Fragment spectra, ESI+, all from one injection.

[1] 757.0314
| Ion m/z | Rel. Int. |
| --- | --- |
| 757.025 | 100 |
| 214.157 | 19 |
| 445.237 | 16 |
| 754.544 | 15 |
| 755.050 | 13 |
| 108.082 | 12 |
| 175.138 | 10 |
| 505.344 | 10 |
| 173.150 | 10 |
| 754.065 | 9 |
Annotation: By mass alone: 108.082 C7H10N+. Elutes at 430 s.

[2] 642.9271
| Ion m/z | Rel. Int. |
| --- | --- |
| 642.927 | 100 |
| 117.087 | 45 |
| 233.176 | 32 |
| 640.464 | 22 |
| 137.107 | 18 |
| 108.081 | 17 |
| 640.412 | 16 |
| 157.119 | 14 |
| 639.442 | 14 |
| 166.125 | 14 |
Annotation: By mass alone: 137.107 C8H13N2+, 108.081 C7H10N+. Elutes at 351 s.

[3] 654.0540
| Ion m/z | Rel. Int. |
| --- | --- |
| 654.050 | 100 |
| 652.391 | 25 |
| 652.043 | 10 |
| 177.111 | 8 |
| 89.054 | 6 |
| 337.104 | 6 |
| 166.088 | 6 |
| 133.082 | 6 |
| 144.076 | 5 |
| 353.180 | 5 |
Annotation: Unknown. Elutes at 273 s.

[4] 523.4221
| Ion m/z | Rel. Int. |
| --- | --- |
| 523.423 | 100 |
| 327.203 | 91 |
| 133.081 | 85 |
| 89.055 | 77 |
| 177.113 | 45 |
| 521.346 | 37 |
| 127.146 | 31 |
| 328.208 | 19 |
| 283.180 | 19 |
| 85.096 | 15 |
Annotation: Composition C28H59O8+; not identified further. This scan alone may not settle the call. Elutes at 302 s.

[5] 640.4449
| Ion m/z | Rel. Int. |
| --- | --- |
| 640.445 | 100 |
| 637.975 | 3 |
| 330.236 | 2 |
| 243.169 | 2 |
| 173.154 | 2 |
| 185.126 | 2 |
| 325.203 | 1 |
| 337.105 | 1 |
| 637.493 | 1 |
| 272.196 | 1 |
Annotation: By mass alone: 173.154 C10H21O2+. Elutes at 386 s.

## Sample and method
Source: Homo sapiens
Mass spectrometer: maXis
Clinical group: healthy
Material: skin
Data set: DrugMetabolism
Accession: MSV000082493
